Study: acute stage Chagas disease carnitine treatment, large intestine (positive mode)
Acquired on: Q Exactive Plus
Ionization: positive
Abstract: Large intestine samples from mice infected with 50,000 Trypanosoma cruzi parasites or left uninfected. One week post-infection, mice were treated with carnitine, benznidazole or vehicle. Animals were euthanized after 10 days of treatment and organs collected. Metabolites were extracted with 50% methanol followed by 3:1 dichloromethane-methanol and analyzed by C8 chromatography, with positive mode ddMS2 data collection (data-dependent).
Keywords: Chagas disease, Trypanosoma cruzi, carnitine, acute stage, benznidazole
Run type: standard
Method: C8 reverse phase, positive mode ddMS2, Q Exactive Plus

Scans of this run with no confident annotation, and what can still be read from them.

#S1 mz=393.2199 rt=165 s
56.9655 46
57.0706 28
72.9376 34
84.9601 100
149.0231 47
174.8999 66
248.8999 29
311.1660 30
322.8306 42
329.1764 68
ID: Low-mass fragments fit 57.0706 C4H9+.

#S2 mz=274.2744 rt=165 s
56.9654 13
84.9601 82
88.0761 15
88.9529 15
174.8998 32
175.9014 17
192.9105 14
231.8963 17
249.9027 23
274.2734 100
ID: Tentative composition C16H36NO2+. Some main peaks are unassigned, so the spectrum may be mixed.

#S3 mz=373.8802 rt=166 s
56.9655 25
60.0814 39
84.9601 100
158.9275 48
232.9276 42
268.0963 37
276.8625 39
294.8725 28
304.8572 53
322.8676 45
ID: Reads as inorganic or metal-containing ion. (p = 0.65)

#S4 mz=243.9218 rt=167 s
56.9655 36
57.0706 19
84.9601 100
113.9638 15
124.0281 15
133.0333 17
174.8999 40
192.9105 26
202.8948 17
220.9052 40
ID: Reads as inorganic or metal-containing ion. (p = 0.80)

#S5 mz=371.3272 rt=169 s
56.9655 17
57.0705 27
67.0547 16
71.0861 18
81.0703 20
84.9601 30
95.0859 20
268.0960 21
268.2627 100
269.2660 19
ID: Tentative composition C21H43N2O3+. (p = 0.90).
Assigned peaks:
- 57.0705 = C4H9+
- 67.0547 = C5H7+
- 71.0861 = C5H11+
- 81.0703 = C6H9+
- 95.0859 = C7H11+
- 268.2627 = C17H34NO+ (loss of C4H9NO2)

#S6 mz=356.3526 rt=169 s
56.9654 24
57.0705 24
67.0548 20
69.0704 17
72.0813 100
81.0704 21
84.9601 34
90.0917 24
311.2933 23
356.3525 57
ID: Tentative composition C22H46NO2+. (p = 0.81).
Assigned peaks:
- 57.0705 = C4H9+
- 67.0548 = C5H7+
- 69.0704 = C5H9+
- 72.0813 = C4H10N+
- 81.0704 = C6H9+
- 90.0917 = C4H12NO+
- 356.3525 = precursor

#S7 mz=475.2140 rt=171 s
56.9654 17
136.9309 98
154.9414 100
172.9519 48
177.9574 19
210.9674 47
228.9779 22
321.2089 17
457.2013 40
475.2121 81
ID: Unknown.

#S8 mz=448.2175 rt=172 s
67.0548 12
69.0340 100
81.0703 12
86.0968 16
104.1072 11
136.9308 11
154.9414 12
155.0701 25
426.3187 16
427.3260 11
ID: Tentative composition C20H34NO10+. (p = 0.83).
Assigned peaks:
- 67.0548 = C5H7+
- 69.0340 = C4H5O+
- 81.0703 = C6H9+
- 155.0701 = C8H11O3+

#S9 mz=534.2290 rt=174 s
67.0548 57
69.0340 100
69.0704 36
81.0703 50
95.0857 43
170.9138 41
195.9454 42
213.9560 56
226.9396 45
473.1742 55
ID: Low-mass fragments fit 95.0857 C7H11+, 81.0703 C6H9+, 69.0704 C5H9+, 69.0340 C4H5O+, 67.0548 C5H7+.

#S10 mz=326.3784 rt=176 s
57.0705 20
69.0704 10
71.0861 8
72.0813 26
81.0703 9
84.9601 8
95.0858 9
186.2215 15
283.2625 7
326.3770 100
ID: [M]+ of C22H48N; probably Didecyl-dimethylammonium, CCCCCCCCCC[N+](C)(C)CCCCCCCCCC or a near isomer. Likely class: Organonitrogen compounds. A better scan would help confirm this. (p = 0.78).
Assigned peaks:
- 57.0705 = C4H9+
- 69.0704 = C5H9+
- 71.0861 = C5H11+
- 72.0813 = C4H10N+
- 186.2215 = C12H28N+ (loss of C10H20)
- 326.3770 = precursor
Ranked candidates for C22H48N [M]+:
- Didecyl-dimethylammonium, CCCCCCCCCC[N+](C)(C)CCCCCCCCCC: 0.78
- none of these: 0.22

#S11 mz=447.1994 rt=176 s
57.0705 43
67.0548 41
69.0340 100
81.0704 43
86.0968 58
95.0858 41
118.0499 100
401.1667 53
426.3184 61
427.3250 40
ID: Low-mass fragments fit 118.0499 C4H8NO3+, 95.0858 C7H11+, 86.0968 C5H12N+, 81.0704 C6H9+, 69.0340 C4H5O+, 67.0548 C5H7+, 57.0705 C4H9+.

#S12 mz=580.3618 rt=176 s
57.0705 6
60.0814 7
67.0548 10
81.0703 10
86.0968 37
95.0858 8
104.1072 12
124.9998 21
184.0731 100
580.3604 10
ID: C28H55NO9P+; most likely C28H54NO9P as [M+H]+. No structure assigned. Likely class: Glycerophospholipids. (p = 0.78).
Assigned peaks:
- 57.0705 = C4H9+
- 60.0814 = C3H10N+
- 67.0548 = C5H7+
- 81.0703 = C6H9+
- 86.0968 = C5H12N+
- 95.0858 = C7H11+
- 104.1072 = C5H14NO+
- 124.9998 = C2H6O4P+
- 184.0731 = C5H15NO4P+
- 580.3604 = precursor

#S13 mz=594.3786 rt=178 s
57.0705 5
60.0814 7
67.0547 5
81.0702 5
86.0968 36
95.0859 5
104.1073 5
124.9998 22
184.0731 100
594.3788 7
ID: Probably PC 21:1;O, C29H57NO9P, as [M]+. (p = 0.81).
Assigned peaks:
- 57.0705 = C4H9+
- 60.0814 = C3H10N+
- 67.0547 = C5H7+
- 81.0702 = C6H9+
- 86.0968 = C5H12N+
- 95.0859 = C7H11+
- 104.1073 = C5H14NO+
- 124.9998 = C2H6O4P+
- 184.0731 = C5H15NO4P+
- 594.3788 = precursor

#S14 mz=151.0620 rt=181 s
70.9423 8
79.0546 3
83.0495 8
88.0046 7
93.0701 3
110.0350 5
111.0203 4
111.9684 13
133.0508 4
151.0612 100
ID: Tentative composition C6H7N4O+. A better scan would help confirm this.

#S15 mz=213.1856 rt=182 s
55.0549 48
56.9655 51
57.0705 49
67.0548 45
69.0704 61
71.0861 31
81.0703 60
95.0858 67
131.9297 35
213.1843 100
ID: Low-mass fragments fit 95.0858 C7H11+, 81.0703 C6H9+, 71.0861 C5H11+, 69.0704 C5H9+, 67.0548 C5H7+, 57.0705 C4H9+, 55.0549 C4H7+.

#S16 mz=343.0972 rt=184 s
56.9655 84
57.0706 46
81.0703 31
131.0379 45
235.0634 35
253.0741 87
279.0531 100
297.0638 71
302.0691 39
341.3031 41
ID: Low-mass fragments fit 81.0703 C6H9+, 57.0706 C4H9+.

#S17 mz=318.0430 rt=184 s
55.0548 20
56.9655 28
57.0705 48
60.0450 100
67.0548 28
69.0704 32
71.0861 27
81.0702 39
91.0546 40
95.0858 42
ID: Low-mass fragments fit 95.0858 C7H11+, 91.0546 C7H7+, 81.0702 C6H9+, 71.0861 C5H11+, 69.0704 C5H9+, 67.0548 C5H7+, 60.0450 C2H6NO+, 57.0705 C4H9+, 55.0548 C4H7+. Possible markers: 91.0546 (benzyl or tropylium). Candidate ion formulas, none certain: C15H12NO5S+ 0.46; C9H13NNaO10+ 0.19.

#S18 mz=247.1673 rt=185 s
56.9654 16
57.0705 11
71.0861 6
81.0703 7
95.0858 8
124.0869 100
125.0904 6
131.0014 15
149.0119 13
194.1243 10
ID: Tentative composition C12H19N6+. (p = 0.68).
Assigned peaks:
- 57.0705 = C4H9+ (loss of C8H10N6)
- 71.0861 = C5H11+ (loss of C7H8N6)
- 81.0703 = C6H9+ (loss of C6H10N6)
- 95.0858 = C7H11+ (loss of C5H8N6)
- 124.0869 = C6H10N3+ (loss of C6H9N3)

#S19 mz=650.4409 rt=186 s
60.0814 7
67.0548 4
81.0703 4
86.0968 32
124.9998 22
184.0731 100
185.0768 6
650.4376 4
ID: A weak lead: PC 25:1;O, C33H65NO9P, [M]+. (p = 0.69).
Assigned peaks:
- 60.0814 = C3H10N+
- 67.0548 = C5H7+
- 81.0703 = C6H9+
- 86.0968 = C5H12N+
- 124.9998 = C2H6O4P+
- 184.0731 = C5H15NO4P+
- 650.4376 = precursor

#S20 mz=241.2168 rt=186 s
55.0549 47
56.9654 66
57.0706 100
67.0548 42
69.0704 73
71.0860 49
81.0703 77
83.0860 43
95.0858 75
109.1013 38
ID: Low-mass fragments fit 109.1013 C8H13+, 95.0858 C7H11+, 83.0860 C6H11+, 81.0703 C6H9+, 71.0860 C5H11+, 69.0704 C5H9+, 67.0548 C5H7+, 57.0706 C4H9+, 55.0549 C4H7+.

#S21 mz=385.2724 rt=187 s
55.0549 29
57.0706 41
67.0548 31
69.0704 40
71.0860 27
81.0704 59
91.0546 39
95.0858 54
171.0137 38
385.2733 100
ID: Low-mass fragments fit 95.0858 C7H11+, 91.0546 C7H7+, 81.0704 C6H9+, 71.0860 C5H11+, 69.0704 C5H9+, 67.0548 C5H7+, 57.0706 C4H9+, 55.0549 C4H7+. Possible markers: 91.0546 (benzyl or tropylium).

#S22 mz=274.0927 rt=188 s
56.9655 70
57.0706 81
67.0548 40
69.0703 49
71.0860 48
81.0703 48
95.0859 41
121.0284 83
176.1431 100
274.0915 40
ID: Composition C11H16NO7+; not identified further. Possibly formed in the source. (p = 0.94).
Assigned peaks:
- 57.0706 = C4H9+
- 67.0548 = C5H7+
- 69.0703 = C5H9+
- 71.0860 = C5H11+
- 81.0703 = C6H9+ (loss of C5H7NO7)
- 95.0859 = C7H11+ (loss of C4H5NO7)
- 121.0284 = C7H5O2+ (loss of C4H11NO5)
- 274.0915 = precursor

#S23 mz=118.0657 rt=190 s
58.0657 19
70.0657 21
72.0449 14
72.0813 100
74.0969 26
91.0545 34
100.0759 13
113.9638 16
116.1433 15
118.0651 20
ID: Composition C8H8N+; not identified further. Some main peaks are unassigned, so the spectrum may be mixed.

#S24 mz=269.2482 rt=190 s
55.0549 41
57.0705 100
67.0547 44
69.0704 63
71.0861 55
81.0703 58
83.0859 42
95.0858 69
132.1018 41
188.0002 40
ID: Low-mass fragments fit 95.0858 C7H11+, 83.0859 C6H11+, 81.0703 C6H9+, 71.0861 C5H11+, 69.0704 C5H9+, 67.0547 C5H7+, 57.0705 C4H9+, 55.0549 C4H7+.

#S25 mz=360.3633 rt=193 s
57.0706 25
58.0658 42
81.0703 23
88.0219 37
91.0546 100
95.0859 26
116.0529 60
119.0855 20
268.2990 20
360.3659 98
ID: Low-mass fragments fit 119.0855 C9H11+, 95.0859 C7H11+, 91.0546 C7H7+, 81.0703 C6H9+, 58.0658 C3H8N+, 57.0706 C4H9+. Possible markers: 91.0546 (benzyl or tropylium).

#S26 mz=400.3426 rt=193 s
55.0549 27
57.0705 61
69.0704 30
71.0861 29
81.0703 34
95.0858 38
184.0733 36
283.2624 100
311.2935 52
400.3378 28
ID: Low-mass fragments fit 95.0858 C7H11+, 81.0703 C6H9+, 71.0861 C5H11+, 69.0704 C5H9+, 57.0705 C4H9+, 55.0549 C4H7+.

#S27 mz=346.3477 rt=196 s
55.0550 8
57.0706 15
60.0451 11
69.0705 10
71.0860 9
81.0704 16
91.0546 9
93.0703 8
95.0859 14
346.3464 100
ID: Candidate ion formulas, none certain: C24H44N+ 0.51. Assuming C24H44N+: assigned ions: 95.0859 C7H11+, 93.0703 C7H9+, 91.0546 C7H7+, 81.0704 C6H9+, 71.0860 C5H11+, 69.0705 C5H9+, 57.0706 C4H9+, 55.0550 C4H7+.

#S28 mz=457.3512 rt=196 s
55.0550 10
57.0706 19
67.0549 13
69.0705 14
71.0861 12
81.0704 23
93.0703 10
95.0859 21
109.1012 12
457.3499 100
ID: Low-mass fragments fit 109.1012 C8H13+, 95.0859 C7H11+, 93.0703 C7H9+, 81.0704 C6H9+, 71.0861 C5H11+, 69.0705 C5H9+, 67.0549 C5H7+, 57.0706 C4H9+, 55.0550 C4H7+.

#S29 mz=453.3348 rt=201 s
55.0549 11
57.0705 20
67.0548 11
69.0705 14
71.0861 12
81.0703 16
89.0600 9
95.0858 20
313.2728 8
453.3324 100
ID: Low-mass fragments fit 95.0858 C7H11+, 89.0600 C4H9O2+, 81.0703 C6H9+, 71.0861 C5H11+, 69.0705 C5H9+, 67.0548 C5H7+, 57.0705 C4H9+, 55.0549 C4H7+. Possible markers: 89.0600 (polyethylene glycol unit).

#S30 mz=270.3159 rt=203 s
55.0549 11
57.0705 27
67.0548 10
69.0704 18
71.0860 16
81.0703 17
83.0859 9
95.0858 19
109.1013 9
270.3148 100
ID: Composition C18H40N+; not identified further.

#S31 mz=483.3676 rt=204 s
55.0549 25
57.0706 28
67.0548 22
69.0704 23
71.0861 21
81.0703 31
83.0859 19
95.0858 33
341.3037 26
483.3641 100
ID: Low-mass fragments fit 95.0858 C7H11+, 83.0859 C6H11+, 81.0703 C6H9+, 71.0861 C5H11+, 69.0704 C5H9+, 67.0548 C5H7+, 57.0706 C4H9+, 55.0549 C4H7+.

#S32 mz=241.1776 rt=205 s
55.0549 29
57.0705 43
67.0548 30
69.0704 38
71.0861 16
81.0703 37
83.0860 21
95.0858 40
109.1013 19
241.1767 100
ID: Low-mass fragments fit 71.0861 C5H11+, 57.0705 C4H9+.

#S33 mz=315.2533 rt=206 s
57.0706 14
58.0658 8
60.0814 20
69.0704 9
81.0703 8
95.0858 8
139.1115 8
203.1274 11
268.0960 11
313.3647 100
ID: Composition C18H35O4+; not identified further. Some main peaks are unassigned, so the spectrum may be mixed.

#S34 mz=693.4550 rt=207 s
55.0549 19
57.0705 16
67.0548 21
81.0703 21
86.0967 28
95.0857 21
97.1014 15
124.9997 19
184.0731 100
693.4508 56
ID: Low-mass fragments fit 97.1014 C7H13+, 95.0857 C7H11+, 86.0967 C5H12N+, 81.0703 C6H9+, 67.0548 C5H7+, 57.0705 C4H9+, 55.0549 C4H7+.
